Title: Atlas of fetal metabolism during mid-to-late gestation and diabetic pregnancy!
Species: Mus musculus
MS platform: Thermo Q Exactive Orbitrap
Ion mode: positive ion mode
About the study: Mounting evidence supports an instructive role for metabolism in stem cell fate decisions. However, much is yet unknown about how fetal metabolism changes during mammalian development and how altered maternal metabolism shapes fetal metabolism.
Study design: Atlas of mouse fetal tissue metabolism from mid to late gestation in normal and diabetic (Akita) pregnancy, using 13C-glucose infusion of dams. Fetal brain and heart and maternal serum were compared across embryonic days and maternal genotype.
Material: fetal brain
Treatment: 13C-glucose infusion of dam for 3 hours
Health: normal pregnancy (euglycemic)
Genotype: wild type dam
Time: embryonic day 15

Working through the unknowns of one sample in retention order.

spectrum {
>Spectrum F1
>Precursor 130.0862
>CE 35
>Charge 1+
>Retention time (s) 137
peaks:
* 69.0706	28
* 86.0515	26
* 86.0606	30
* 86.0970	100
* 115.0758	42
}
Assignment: Ion C6H12NO2+, likely [M+H]+ of C6H11NO2; structure open.
Peaks:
- m/z 69.0706 C5H9+ (loss of CH3NO2)
- m/z 86.0606 C4H8NO+ (loss of C2H4O)
- m/z 86.0970 C5H12N+ (loss of CO2)
Structure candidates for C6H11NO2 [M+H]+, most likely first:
- 4-propan-2-yl-1,3-oxazolidin-2-one, CC(C)C1COC(=O)N1 (0.12)
- 4-propyl-1,3-oxazolidin-2-one, CCCC1COC(=O)N1 (0.05)
- 1-Piperidine carboxylic acid, O=C(O)N1CCCCC1 (0.04)
- not listed (0.79)

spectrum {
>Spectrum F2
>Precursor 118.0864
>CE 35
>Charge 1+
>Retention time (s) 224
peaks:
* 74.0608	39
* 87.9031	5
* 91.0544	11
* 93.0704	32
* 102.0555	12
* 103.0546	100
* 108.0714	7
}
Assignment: Composition C5H12NO2+; not identified further. Much of the strong signal is not assigned to this ion.

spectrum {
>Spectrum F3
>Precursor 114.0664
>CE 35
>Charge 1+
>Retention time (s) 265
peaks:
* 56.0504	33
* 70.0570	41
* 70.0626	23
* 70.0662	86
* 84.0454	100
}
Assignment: Tentative composition C4H8N3O+. A better scan would help confirm this.

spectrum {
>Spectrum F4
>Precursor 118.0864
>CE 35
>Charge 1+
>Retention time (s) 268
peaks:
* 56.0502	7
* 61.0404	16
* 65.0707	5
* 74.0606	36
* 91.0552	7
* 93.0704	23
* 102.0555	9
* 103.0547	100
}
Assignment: Composition C5H12NO2+; not identified further. Much of the strong signal is not assigned to this ion.

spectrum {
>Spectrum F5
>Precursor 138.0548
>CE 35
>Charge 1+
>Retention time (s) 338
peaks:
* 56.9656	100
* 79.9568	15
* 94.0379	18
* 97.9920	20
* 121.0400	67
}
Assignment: Tentative composition C7H8NO2+. Much of the strong signal is not assigned to this ion.

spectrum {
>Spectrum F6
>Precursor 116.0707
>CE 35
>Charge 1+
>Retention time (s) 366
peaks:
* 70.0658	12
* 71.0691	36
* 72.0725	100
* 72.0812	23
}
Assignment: Tentative composition C5H10NO2+. Much of the strong signal is not assigned to this ion.

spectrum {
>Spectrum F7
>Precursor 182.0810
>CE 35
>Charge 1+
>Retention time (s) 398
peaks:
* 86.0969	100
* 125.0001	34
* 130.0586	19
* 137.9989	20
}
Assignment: Tentative composition C9H12NO3+. A better scan would help confirm this.

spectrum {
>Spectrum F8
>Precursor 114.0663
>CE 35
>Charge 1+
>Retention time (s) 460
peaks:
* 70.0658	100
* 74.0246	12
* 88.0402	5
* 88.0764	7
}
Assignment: Ion C4H8N3O+, likely [M+H]+ of C4H7N3O; structure open.
